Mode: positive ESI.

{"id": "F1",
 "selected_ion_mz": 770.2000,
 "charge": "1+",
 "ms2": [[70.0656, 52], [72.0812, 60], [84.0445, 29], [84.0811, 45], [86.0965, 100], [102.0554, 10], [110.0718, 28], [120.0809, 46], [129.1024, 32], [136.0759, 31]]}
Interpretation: Low-mass fragments fit 136.0759 C8H10NO+, 129.1024 C6H13N2O+, 120.0809 C8H10N+, 102.0554 C4H8NO2+, 86.0965 C5H12N+, 84.0811 C5H10N+, 84.0445 C4H6NO+, 72.0812 C4H10N+, 70.0656 C4H8N+. Possible markers: 136.0759 (tyrosine immonium), 120.0809 (phenylalanine immonium), 86.0965 (leucine or isoleucine immonium). tR 5.7 min.

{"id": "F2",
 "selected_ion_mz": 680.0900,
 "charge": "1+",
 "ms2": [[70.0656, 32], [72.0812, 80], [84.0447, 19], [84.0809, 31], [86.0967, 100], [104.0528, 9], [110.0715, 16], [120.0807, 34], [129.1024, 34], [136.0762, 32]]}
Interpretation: Low-mass fragments fit 136.0762 C8H10NO+, 129.1024 C6H13N2O+, 120.0807 C8H10N+, 110.0715 C5H8N3+, 86.0967 C5H12N+, 84.0809 C5H10N+, 84.0447 C4H6NO+, 72.0812 C4H10N+, 70.0656 C4H8N+. Possible markers: 136.0762 (tyrosine immonium), 120.0807 (phenylalanine immonium), 110.0715 (histidine immonium). Candidate ion formulas, none certain: C19H26N3O24+ (91% of fragment height). tR 5.6 min.

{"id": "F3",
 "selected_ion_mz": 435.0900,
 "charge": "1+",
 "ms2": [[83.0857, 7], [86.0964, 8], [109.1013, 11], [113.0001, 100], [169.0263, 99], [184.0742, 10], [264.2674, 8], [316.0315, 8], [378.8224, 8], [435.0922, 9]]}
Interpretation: Low-mass fragments fit 109.1013 C8H13+, 86.0964 C5H12N+, 83.0857 C6H11+. tR 8.1 min.

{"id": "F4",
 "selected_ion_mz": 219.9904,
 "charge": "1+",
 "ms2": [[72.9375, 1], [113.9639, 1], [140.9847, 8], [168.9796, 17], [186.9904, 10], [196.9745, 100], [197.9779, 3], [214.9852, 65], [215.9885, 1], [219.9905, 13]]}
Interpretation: Likely inorganic or metal-containing ion. Estimated probability 0.80. tR 9.0 min.

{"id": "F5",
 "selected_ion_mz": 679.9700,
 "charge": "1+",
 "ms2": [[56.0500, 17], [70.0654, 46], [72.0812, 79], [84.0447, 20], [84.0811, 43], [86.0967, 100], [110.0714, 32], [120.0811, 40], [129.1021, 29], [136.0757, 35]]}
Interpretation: Low-mass fragments fit 136.0757 C8H10NO+, 129.1021 C6H13N2O+, 120.0811 C8H10N+, 110.0714 C5H8N3+, 86.0967 C5H12N+, 84.0811 C5H10N+, 84.0447 C4H6NO+, 72.0812 C4H10N+, 70.0654 C4H8N+, 56.0500 C3H6N+. Possible markers: 136.0757 (tyrosine immonium), 120.0811 (phenylalanine immonium), 110.0714 (histidine immonium). tR 5.0 min.

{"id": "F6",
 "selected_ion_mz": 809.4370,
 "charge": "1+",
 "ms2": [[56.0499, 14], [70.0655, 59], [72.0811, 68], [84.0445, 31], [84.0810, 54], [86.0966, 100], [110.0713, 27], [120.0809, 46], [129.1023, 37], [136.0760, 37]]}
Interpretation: Low-mass fragments fit 136.0760 C8H10NO+, 129.1023 C6H13N2O+, 120.0809 C8H10N+, 110.0713 C5H8N3+, 86.0966 C5H12N+, 84.0810 C5H10N+, 84.0445 C4H6NO+, 72.0811 C4H10N+, 70.0655 C4H8N+, 56.0499 C3H6N+. Possible markers: 136.0760 (tyrosine immonium), 120.0809 (phenylalanine immonium), 110.0713 (histidine immonium). tR 5.1 min.

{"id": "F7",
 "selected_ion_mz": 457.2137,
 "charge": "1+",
 "ms2": [[142.0655, 5, "C10H8N+"], [170.0714, 4], [196.0869, 3], [219.0930, 4], [246.1028, 100, "C16H12N3+"], [247.1089, 17], [440.1881, 2], [441.1843, 3], [442.1877, 2], [457.2141, 15, "C29H25N6+ (precursor)"]]}
Interpretation: [M+H]+ of C29H24N6; best candidate, uncertain: Sudan Black B, CC1(C)Nc2cccc3c(N=Nc4ccc(N=Nc5ccccc5)c5ccccc45)ccc(c23)N1. Estimated probability 0.68. tR 8.9 min.
Structure candidates for C29H24N6 [M+H]+, most likely first: Sudan Black B, CC1(C)Nc2cccc3c(N=Nc4ccc(N=Nc5ccccc5)c5ccccc45)ccc(c23)N1, p=0.68 | CC1(C)Nc2cccc3ccc(N=Nc4ccc(N=Nc5ccccc5)c5ccccc45)c(c23)N1, p=0.08 | other, p=0.24

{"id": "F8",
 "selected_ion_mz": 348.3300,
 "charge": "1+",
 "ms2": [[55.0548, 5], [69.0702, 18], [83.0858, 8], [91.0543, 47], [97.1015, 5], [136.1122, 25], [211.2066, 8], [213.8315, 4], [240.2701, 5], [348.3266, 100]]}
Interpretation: Low-mass fragments fit 136.1122 C9H14N+, 97.1015 C7H13+, 91.0543 C7H7+, 83.0858 C6H11+, 69.0702 C5H9+, 55.0548 C4H7+. Possible markers: 91.0543 (benzyl or tropylium). tR 5.7 min.

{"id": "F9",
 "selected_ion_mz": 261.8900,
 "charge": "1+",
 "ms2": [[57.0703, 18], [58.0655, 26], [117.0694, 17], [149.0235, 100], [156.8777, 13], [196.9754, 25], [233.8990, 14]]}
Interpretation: Likely inorganic or metal-containing ion. This scan alone may not settle the call. Estimated probability 0.78. tR 9.1 min.

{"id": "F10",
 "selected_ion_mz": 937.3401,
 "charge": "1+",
 "ms2": [[70.0655, 49, "C4H8N+"], [72.0812, 39, "C4H10N+"], [84.0446, 17, "C4H6NO+"], [84.0810, 43, "C5H10N+"], [86.0966, 72, "C5H12N+"], [110.0714, 46, "C5H8N3+"], [120.0806, 30, "C8H10N+"], [129.1021, 39, "C6H13N2O+"], [136.0761, 17, "C8H10NO+"], [299.1389, 100, "C17H19N2O3+"]]}
Interpretation: Ion C45H53N4O18+, likely [M+H]+ of C45H52N4O18; structure open. Class: Tetrapyrroles and derivatives. Estimated probability 0.89. tR 4.5 min.
Structure candidates for C45H52N4O18 [M+H]+, most likely first: Bilirubin diglucuronide, C=CC1=C(C)C(=Cc2[nH]c(Cc3[nH]c(C=C4NC(=O)C(C)=C4C=C)c(C)c3CCC(=O)OC3OC(C(=O)O)C(O)C(O)C3O)c(CCC(=O)OC3OC(C(=O)O)C(O)C(O)C3O)c2C)NC1=O, p=0.27 | other, p=0.73

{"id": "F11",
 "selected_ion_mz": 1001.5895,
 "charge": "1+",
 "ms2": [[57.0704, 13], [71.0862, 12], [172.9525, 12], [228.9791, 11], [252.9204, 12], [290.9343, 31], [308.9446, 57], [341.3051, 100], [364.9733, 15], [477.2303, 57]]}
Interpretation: Low-mass fragments fit 71.0862 C5H11+, 57.0704 C4H9+. tR 6.8 min.

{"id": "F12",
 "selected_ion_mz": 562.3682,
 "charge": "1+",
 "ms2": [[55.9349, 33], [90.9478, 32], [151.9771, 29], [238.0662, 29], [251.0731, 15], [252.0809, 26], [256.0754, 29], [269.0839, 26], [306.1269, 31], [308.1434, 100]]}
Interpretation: Not annotated. tR 7.7 min.

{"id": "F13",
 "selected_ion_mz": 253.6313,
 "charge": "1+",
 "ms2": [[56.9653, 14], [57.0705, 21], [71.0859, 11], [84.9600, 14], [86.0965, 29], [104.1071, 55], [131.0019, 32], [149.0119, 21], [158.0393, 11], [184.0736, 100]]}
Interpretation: No confident match or formula. tR 5.6 min.

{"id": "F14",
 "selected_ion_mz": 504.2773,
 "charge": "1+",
 "ms2": [[86.0966, 22, "C5H12N+"], [126.0219, 3], [148.0041, 100], [150.0587, 6, "C5H12NO2S+"], [157.1342, 4], [185.1295, 6], [225.0380, 3], [340.9750, 3], [486.2677, 26], [487.2739, 3]]}
Interpretation: Ion formula probably C26H43NNaO5S+. Estimated probability 0.78. tR 4.6 min.
Structure candidates for C26H43NO5S [M+Na]+, most likely first: CC(CCC(=O)NCCS(=O)(=O)O)C1CCC2C3CC=C4CC(O)CCC4(C)C3CCC12C, p=0.17 | other, p=0.83

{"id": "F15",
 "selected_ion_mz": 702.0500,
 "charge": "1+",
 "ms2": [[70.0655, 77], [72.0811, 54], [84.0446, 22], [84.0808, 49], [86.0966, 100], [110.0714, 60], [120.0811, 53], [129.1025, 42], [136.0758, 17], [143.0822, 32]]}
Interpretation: Low-mass fragments fit 143.0822 C6H11N2O2+, 136.0758 C8H10NO+, 129.1025 C6H13N2O+, 120.0811 C8H10N+, 110.0714 C5H8N3+, 86.0966 C5H12N+, 84.0808 C5H10N+, 84.0446 C4H6NO+, 72.0811 C4H10N+, 70.0655 C4H8N+. Possible markers: 136.0758 (tyrosine immonium), 120.0811 (phenylalanine immonium), 110.0714 (histidine immonium). tR 4.3 min.

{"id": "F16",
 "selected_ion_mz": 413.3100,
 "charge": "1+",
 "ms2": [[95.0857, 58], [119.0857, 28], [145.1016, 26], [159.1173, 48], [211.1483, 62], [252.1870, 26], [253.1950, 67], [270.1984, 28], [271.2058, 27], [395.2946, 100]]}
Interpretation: Low-mass fragments fit 159.1173 C12H15+, 145.1016 C11H13+, 119.0857 C9H11+, 95.0857 C7H11+. tR 4.1 min.

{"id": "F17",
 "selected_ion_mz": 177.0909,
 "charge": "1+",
 "ms2": [[117.0337, 8, "C8H5O+ (loss of C3H8O)"], [121.0647, 18, "C8H9O+ (loss of C3H4O)"], [131.0854, 4, "C10H11+ (loss of CH2O2)"], [145.0285, 27], [149.0120, 6], [149.0596, 5, "C9H9O2+ (loss of C2H4)"], [149.0962, 21, "C10H13O+ (loss of CO)"], [159.0806, 7, "C11H11O+ (loss of H2O)"], [172.9530, 9], [177.0912, 100, "C11H13O2+ (precursor)"]]}
Interpretation: Composition C11H13O2+; not identified further. Estimated probability 0.99. tR 4.1 min.

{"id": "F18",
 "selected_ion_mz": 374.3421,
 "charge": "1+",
 "ms2": [[71.0496, 17, "C4H7O+"], [91.0544, 9, "C7H7+"], [95.0860, 7, "C7H11+"], [104.1073, 7, "C5H14NO+"], [136.1120, 7, "C9H14N+"], [166.0218, 5], [239.2370, 100, "C16H31O+"], [351.1835, 18], [358.7543, 5], [374.3418, 27, "C25H44NO+ (precursor)"]]}
Interpretation: Ion C25H44NO+, likely [M]+ of C25H44NO; structure open. Class: Benzene and substituted derivatives. Estimated probability 0.84. tR 6.6 min.
Structure candidates for C25H44NO [M]+, most likely first: CCCCCCCCCCCC(=O)CCCC[N+](C)(C)Cc1ccccc1 (in silico), p=0.15 | CCCCCCCCCCCCC(=O)CCC[N+](C)(C)Cc1ccccc1 (in silico), p=0.06 | other, p=0.79

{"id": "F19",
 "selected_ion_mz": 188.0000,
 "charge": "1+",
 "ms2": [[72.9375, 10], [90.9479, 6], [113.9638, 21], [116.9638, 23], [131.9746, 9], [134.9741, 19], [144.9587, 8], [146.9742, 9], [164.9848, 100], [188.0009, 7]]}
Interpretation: Likely inorganic or metal-containing ion. Estimated probability 0.80. tR 8.9 min.

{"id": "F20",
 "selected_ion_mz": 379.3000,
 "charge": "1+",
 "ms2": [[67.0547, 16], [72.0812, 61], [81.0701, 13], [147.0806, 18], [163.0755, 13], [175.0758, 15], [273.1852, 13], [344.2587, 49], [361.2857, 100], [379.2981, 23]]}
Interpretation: Low-mass fragments fit 81.0701 C6H9+, 72.0812 C4H10N+, 67.0547 C5H7+. tR 4.5 min.

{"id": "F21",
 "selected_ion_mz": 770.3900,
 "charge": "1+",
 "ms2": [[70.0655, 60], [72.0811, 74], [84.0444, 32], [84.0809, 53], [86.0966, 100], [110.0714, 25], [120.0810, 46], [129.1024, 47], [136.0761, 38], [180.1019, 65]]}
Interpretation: Low-mass fragments fit 136.0761 C8H10NO+, 129.1024 C6H13N2O+, 120.0810 C8H10N+, 110.0714 C5H8N3+, 86.0966 C5H12N+, 84.0809 C5H10N+, 84.0444 C4H6NO+, 72.0811 C4H10N+, 70.0655 C4H8N+. Possible markers: 136.0761 (tyrosine immonium), 120.0810 (phenylalanine immonium), 110.0714 (histidine immonium). tR 4.4 min.

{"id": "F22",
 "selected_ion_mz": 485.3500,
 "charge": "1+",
 "ms2": [[65.9660, 5], [70.0655, 38, "C4H8N+"], [93.0707, 7, "C7H9+"], [101.0428, 7], [112.0875, 8, "C5H10N3+"], [158.0931, 15, "C6H12N3O2+"], [175.1185, 12, "C6H15N4O2+"], [409.7469, 7], [458.4365, 8], [485.3473, 100, "C28H45N4O3+ (precursor)"]]}
Interpretation: Composition C28H45N4O3+; not identified further. This scan alone may not settle the call. Estimated probability 0.91. tR 5.9 min.

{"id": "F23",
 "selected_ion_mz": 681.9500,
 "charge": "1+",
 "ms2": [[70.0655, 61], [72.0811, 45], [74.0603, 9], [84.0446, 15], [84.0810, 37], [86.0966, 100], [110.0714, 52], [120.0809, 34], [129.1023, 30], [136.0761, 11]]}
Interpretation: Low-mass fragments fit 136.0761 C8H10NO+, 129.1023 C6H13N2O+, 120.0809 C8H10N+, 110.0714 C5H8N3+, 86.0966 C5H12N+, 84.0810 C5H10N+, 84.0446 C4H6NO+, 74.0603 C3H8NO+, 72.0811 C4H10N+, 70.0655 C4H8N+. Possible markers: 120.0809 (phenylalanine immonium), 110.0714 (histidine immonium), 86.0966 (leucine or isoleucine immonium). tR 4.5 min.

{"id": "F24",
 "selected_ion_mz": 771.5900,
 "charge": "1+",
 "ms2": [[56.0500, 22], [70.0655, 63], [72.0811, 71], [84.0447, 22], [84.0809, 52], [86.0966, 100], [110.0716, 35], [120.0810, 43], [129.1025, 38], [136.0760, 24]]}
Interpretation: Low-mass fragments fit 136.0760 C8H10NO+, 129.1025 C6H13N2O+, 120.0810 C8H10N+, 110.0716 C5H8N3+, 86.0966 C5H12N+, 84.0809 C5H10N+, 84.0447 C4H6NO+, 72.0811 C4H10N+, 70.0655 C4H8N+, 56.0500 C3H6N+. Possible markers: 136.0760 (tyrosine immonium), 120.0810 (phenylalanine immonium), 110.0716 (histidine immonium). tR 5.2 min.

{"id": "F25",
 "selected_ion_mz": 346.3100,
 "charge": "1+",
 "ms2": [[58.0658, 26, "C3H8N+"], [65.9994, 5], [91.0544, 79, "C7H7+"], [198.9739, 4], [254.2481, 32, "C16H32NO+ (loss of C7H8)"], [346.3108, 100, "C23H40NO+ (precursor)"]]}
Interpretation: [M]+ of C23H40NO; a weak lead is CC(=O)CCCCCCCCCCCC[N+](C)(C)Cc1ccccc1 or something close to it. Estimated probability 0.62. tR 5.2 min.
Structure candidates for C23H40NO [M]+, most likely first: CC(=O)CCCCCCCCCCCC[N+](C)(C)Cc1ccccc1, p=0.62 | other, p=0.38

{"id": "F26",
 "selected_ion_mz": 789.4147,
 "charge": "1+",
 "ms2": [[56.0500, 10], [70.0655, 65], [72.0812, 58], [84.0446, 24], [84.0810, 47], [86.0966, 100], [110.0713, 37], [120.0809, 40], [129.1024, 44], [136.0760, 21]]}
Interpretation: Low-mass fragments fit 136.0760 C8H10NO+, 129.1024 C6H13N2O+, 120.0809 C8H10N+, 110.0713 C5H8N3+, 86.0966 C5H12N+, 84.0810 C5H10N+, 84.0446 C4H6NO+, 72.0812 C4H10N+, 70.0655 C4H8N+, 56.0500 C3H6N+. Possible markers: 136.0760 (tyrosine immonium), 120.0809 (phenylalanine immonium), 110.0713 (histidine immonium). tR 4.6 min.

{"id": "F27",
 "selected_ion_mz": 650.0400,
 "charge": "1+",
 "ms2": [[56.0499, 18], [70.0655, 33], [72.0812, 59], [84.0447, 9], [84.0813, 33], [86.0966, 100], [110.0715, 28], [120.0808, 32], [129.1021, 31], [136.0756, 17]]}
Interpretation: Low-mass fragments fit 136.0756 C8H10NO+, 129.1021 C6H13N2O+, 120.0808 C8H10N+, 110.0715 C5H8N3+, 86.0966 C5H12N+, 84.0813 C5H10N+, 84.0447 C4H6NO+, 72.0812 C4H10N+, 70.0655 C4H8N+, 56.0499 C3H6N+. Possible markers: 136.0756 (tyrosine immonium), 120.0808 (phenylalanine immonium), 110.0715 (histidine immonium). tR 4.9 min.

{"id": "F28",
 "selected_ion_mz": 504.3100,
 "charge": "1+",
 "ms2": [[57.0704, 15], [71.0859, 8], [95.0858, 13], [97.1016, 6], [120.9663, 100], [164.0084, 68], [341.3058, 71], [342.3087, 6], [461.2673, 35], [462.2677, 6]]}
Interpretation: Low-mass fragments fit 97.1016 C7H13+, 95.0858 C7H11+, 71.0859 C5H11+, 57.0704 C4H9+. tR 6.7 min.

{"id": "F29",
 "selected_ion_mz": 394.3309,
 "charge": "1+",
 "ms2": [[67.0546, 4], [81.0701, 5, "C6H9+"], [86.0966, 100, "C5H12N+"], [95.0856, 6, "C7H11+"], [132.1020, 79, "C6H14NO2+"], [138.0052, 3], [155.0105, 5], [177.7825, 4], [320.3327, 4, "C22H42N+ (loss of C2H2O3)"]]}
Interpretation: Likely the lipid FA 18:2 amide of leucine (C24H43NO3, [M+H]+). Estimated probability 0.78. tR 7.9 min.

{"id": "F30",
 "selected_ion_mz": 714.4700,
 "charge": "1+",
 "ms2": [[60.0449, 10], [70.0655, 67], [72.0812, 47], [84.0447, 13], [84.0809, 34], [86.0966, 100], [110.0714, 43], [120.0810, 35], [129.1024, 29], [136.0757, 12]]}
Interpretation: Low-mass fragments fit 136.0757 C8H10NO+, 129.1024 C6H13N2O+, 120.0810 C8H10N+, 110.0714 C5H8N3+, 86.0966 C5H12N+, 84.0809 C5H10N+, 84.0447 C4H6NO+, 72.0812 C4H10N+, 70.0655 C4H8N+, 60.0449 C2H6NO+. Possible markers: 120.0810 (phenylalanine immonium), 110.0714 (histidine immonium), 86.0966 (leucine or isoleucine immonium). tR 4.5 min.

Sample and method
Organism: Mus musculus
Mass spectrometer: Q Exactive
Preparation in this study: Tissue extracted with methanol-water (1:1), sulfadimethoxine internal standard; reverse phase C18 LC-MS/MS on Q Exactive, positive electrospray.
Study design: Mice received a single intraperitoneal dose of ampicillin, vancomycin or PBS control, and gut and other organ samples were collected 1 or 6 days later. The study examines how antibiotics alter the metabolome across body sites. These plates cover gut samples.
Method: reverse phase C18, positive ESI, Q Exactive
Extract: methanol-water (1:1)
Data set: ABX 3D Mouse Plates 1-16
Tags: 3DMouse
